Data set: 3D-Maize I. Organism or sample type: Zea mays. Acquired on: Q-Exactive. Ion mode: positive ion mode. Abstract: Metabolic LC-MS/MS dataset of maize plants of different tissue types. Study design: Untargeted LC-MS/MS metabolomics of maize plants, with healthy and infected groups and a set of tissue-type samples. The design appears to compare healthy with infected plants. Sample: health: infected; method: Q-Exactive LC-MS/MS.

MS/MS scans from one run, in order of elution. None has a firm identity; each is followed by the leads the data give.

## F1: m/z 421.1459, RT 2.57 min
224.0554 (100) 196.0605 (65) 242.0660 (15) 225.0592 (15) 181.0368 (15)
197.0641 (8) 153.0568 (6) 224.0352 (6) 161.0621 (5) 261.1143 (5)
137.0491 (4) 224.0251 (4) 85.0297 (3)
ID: Likely COc1ccc2c(c1OC)OC(OC1OC(CO)C(O)C(O)C1O)C(=O)N2O or a close isomer (C16H21NO11, [M+NH4]+). Likely class: Organooxygen compounds.
Possible structures for C16H21NO11 [M+NH4]+ (probability): COc1ccc2c(c1OC)OC(OC1OC(CO)C(O)C(O)C1O)C(=O)N2O, p=0.72; none of these, p=0.28
Fragment ions: 181.0368 C8H7NO4+•; 196.0605 C9H10NO4+; 224.0554 C10H10NO5+; 242.0660 C10H12NO6+

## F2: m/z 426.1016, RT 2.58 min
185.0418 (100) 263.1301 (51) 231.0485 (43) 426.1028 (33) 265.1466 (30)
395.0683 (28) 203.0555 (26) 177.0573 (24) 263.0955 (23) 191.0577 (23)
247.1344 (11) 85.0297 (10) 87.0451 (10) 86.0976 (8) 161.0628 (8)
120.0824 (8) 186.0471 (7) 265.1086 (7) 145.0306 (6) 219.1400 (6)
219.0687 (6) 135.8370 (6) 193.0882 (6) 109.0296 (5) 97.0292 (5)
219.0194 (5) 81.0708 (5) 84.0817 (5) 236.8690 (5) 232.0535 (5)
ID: Tentatively COc1ccc2c(c1OC)OC(OC1OC(CO)C(O)C(O)C1O)C(=O)N2O or a related isomer (C16H21NO11, [M+Na]+). Likely class: Organooxygen compounds. Another ion of the same compound would help confirm this.
Fragment ions: 81.0708 C6H9+; 84.0817 C5H10N+; 86.0976 C5H12N+; 87.0451 C4H7O2+; 97.0292 C5H5O2+; 109.0296 C6H5O2+; 177.0573 C13H7N+•; 185.0418 C6H10NaO5+; 191.0577 C10H9NO3+•; 203.0555 C8H11O6+; 231.0485 C7H12NaO7+; 265.1086 C14H17O5+; 426.1028 C16H21NNaO11+ (precursor)

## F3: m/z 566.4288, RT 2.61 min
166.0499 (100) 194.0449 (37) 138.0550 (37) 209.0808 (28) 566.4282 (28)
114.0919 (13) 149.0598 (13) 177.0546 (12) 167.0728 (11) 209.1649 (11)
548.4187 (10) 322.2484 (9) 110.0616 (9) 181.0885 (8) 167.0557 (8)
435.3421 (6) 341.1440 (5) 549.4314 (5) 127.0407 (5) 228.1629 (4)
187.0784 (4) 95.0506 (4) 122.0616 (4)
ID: Likely formula C30H55N5O5 ([M+H]+, ion C30H56N5O5+). This scan alone may not settle the call.
Possible structures for C30H55N5O5 [M+H]+ (probability): O=C1CCCCCNC(=O)CCCCCNC(=O)CCCCCNC(=O)CCCCCNC(=O)CCCCCN1, p=0.41; none of these, p=0.59
Fragment ions: 114.0919 C6H12NO+; 138.0550 C7H8NO2+; 149.0598 C9H9O2+; 166.0499 C8H8NO3+; 167.0728 C12H9N+•; 177.0546 C10H9O3+; 194.0449 C9H8NO4+; 209.0808 C11H13O4+; 209.1649 C12H21N2O+; 548.4187 C30H54N5O4+ loss of H2O; 566.4282 C30H56N5O5+ (precursor)

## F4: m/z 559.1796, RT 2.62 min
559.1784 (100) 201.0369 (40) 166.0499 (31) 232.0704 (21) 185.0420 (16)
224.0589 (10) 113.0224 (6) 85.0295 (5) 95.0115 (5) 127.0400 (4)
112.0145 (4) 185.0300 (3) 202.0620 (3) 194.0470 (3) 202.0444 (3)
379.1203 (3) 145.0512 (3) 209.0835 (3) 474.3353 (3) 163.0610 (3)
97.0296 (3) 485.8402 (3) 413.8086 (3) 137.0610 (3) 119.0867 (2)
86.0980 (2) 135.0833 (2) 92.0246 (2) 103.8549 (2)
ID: Tentative composition C26H32NaO12+. This scan alone may not settle the call.
Fragment ions: 85.0295 C4H5O2+; 95.0115 C3H4NaO2+; 97.0296 C5H5O2+; 119.0867 C9H11+; 127.0400 C6H7O3+; 137.0610 C8H9O2+; 163.0610 C6H11O5+; 185.0300 C4H9O8+; 185.0420 C6H10NaO5+; 201.0369 C6H10NaO6+; 232.0704 C11H13NaO4+•; 559.1784 C26H32NaO12+ (precursor)

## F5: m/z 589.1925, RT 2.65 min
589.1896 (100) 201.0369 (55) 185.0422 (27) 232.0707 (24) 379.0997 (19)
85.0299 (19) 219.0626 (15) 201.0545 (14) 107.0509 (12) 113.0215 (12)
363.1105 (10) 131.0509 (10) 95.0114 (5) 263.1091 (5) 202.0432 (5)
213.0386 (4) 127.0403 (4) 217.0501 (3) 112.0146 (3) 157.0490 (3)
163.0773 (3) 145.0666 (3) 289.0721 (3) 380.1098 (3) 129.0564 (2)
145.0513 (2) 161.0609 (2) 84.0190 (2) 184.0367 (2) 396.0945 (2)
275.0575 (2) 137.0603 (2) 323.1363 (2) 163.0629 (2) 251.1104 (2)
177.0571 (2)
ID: Likely formula C27H34O13 ([M+Na]+, ion C27H34NaO13+).
Fragment ions: 95.0114 C3H4NaO2+; 113.0215 C3H6NaO3+; 127.0403 C6H7O3+; 161.0609 C10H9O2+; 185.0422 C6H10NaO5+; 201.0369 C6H10NaO6+; 201.0545 C12H9O3+; 213.0386 C7H10NaO6+; 217.0501 C12H9O4+; 219.0626 C10H12NaO4+; 232.0707 C11H13NaO4+•; 289.0721 C15H13O6+; 379.0997 C16H20NaO9+; 589.1896 C27H34NaO13+ (precursor)

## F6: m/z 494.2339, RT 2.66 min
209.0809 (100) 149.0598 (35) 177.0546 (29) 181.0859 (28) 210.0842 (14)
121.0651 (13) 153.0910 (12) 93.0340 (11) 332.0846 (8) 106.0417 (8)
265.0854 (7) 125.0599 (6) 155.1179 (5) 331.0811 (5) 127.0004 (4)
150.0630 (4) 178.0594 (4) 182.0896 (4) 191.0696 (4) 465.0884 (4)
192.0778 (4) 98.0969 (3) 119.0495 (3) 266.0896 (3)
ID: By mass alone: 121.0651 C8H9O+, 93.0340 C6H5O+.

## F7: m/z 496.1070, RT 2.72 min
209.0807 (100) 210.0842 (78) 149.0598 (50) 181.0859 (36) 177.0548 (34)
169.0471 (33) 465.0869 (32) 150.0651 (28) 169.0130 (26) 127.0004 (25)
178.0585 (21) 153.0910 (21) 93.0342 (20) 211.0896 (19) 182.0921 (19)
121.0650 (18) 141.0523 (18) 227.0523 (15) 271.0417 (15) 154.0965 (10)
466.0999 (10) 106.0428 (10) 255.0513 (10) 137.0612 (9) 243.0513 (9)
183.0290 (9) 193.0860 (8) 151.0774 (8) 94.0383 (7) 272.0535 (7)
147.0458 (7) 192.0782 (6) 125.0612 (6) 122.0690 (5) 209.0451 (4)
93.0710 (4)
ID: Likely formula C19H23NO13 ([M+Na]+, ion C19H23NNaO13+). Another ion of the same compound would help confirm this.
Fragment ions: 93.0342 C6H5O+; 121.0650 C8H9O+; 127.0004 C3H4NaO4+; 141.0523 C5H10NaO3+; 149.0598 C9H9O2+; 153.0910 C9H13O2+; 169.0130 C7H5O5+; 169.0471 C6H10NaO4+; 177.0548 C10H9O3+; 181.0859 C10H13O3+; 183.0290 C8H7O5+; 192.0782 C12H11NNa+; 193.0860 C11H13O3+; 209.0807 C11H13O4+; 227.0523 C8H12NaO6+; 243.0513 C10H11O7+; 255.0513 C11H11O7+; 272.0535 C12H11NNaO5+

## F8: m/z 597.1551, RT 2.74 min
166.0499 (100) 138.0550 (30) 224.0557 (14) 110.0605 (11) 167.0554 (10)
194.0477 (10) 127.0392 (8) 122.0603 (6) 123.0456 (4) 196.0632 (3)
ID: By mass alone: 122.0603 C7H8NO+, 110.0605 C6H8NO+.

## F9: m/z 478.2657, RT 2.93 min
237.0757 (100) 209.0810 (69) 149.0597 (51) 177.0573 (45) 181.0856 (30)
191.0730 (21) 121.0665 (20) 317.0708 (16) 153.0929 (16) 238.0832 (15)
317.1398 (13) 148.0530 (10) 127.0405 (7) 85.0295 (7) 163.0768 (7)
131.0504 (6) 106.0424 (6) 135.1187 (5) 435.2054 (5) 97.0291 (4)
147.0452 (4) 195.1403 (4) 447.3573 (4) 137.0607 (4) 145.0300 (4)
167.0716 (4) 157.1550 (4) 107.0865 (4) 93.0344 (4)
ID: Tentative composition C22H40NO10+. This scan alone may not settle the call.
Fragment ions: 85.0295 C4H5O2+; 97.0291 C5H5O2+; 131.0504 C9H7O+; 137.0607 C8H9O2+; 147.0452 C9H7O2+; 149.0597 C9H9O2+; 163.0768 C10H11O2+; 177.0573 C13H7N+•; 181.0856 C10H13O3+; 191.0730 C14H9N+•; 209.0810 C11H13O4+; 237.0757 C12H13O5+

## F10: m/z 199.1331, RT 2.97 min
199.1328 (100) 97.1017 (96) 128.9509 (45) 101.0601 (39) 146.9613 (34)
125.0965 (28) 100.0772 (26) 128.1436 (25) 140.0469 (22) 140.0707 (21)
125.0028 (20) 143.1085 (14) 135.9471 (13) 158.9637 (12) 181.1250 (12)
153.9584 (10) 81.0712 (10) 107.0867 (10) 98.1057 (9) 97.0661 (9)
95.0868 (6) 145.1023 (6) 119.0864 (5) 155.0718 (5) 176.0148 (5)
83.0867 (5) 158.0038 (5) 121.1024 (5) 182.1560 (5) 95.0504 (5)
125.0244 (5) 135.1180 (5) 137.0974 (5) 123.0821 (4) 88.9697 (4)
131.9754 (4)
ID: Tentative composition C11H19O3+.

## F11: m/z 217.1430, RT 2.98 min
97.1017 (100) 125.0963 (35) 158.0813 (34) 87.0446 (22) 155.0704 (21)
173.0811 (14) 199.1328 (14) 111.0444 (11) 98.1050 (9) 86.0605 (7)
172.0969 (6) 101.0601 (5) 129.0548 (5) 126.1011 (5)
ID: Likely formula C11H20O4 ([M+H]+, ion C11H21O4+).
Fragment ions: 87.0446 C4H7O2+; 97.1017 C7H13+; 101.0601 C5H9O2+; 111.0444 C6H7O2+; 125.0963 C8H13O+ loss of C3H8O3; 129.0548 C6H9O3+ loss of C5H12O; 155.0704 C8H11O3+ loss of C3H10O; 173.0811 C8H13O4+ loss of C3H8; 199.1328 C11H19O3+ loss of H2O

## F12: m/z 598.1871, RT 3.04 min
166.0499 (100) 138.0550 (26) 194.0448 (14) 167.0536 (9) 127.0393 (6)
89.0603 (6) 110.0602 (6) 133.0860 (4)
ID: By mass alone: 127.0393 C6H7O3+, 110.0602 C6H8NO+, 89.0603 C4H9O2+.

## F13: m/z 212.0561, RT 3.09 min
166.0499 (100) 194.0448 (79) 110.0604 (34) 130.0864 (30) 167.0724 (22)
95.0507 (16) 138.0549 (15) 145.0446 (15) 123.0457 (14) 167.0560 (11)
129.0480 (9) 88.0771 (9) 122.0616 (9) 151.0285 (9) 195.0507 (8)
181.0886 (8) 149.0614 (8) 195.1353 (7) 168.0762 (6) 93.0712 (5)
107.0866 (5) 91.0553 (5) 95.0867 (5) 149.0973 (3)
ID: Tentatively DIMBOA, COc1ccc2c(c1)OC(O)C(=O)N2O (C9H9NO5, [M+H]+). This scan alone may not settle the call.
Possible structures for C9H9NO5 [M+H]+ (probability): DIMBOA, COc1ccc2c(c1)OC(O)C(=O)N2O, p=0.57; N-hydroxy-N-(2-hydroxy-4-methoxyphenyl)-2-oxoacetamide, COc1ccc(N(O)C(=O)C=O)c(O)c1, p=0.04; 4-hydroxy-7-methoxy-4-oxido-1,4-benzoxazin-4-ium-2-ol, COc1ccc2c(c1)OC(O)=C[N+]2([O-])O, p=0.03; none of these, p=0.36
Fragment ions: 91.0553 C7H7+; 110.0604 C6H8NO+; 138.0549 C7H8NO2+ loss of C2H2O3; 166.0499 C8H8NO3+ loss of CH2O2; 194.0448 C9H8NO4+ loss of H2O

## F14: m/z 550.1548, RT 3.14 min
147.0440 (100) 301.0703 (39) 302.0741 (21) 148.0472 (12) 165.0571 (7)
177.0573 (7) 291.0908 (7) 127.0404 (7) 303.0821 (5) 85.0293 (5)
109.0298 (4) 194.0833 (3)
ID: Tentative composition C25H28NO13+.
Fragment ions: 85.0293 C4H5O2+; 147.0440 C9H7O2+; 301.0703 C16H13O6+

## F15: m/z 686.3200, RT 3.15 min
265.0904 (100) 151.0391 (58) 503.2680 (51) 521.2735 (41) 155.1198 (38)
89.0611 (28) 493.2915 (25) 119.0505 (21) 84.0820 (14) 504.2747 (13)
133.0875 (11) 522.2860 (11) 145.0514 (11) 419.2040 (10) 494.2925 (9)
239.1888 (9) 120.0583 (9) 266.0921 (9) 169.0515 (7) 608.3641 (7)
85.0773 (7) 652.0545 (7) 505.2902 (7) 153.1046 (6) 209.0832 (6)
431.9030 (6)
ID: By mass alone: 169.0515 C9H5N4+, 145.0514 C7H5N4+.

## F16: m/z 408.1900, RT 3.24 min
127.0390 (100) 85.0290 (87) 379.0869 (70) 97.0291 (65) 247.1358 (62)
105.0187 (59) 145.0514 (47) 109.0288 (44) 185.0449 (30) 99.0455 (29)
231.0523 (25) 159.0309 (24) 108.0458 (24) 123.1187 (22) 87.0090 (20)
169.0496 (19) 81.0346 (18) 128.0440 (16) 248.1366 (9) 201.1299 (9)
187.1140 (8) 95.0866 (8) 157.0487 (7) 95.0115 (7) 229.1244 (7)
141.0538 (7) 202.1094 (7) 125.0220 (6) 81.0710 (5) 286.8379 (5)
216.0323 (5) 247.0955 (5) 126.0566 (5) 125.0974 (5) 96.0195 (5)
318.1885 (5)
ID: By mass alone: 145.0514 C7H5N4+, 109.0288 C6H5O2+, 105.0187 C3H5O4+, 97.0291 C5H5O2+, 95.0866 C7H11+, 85.0290 C4H5O2+.
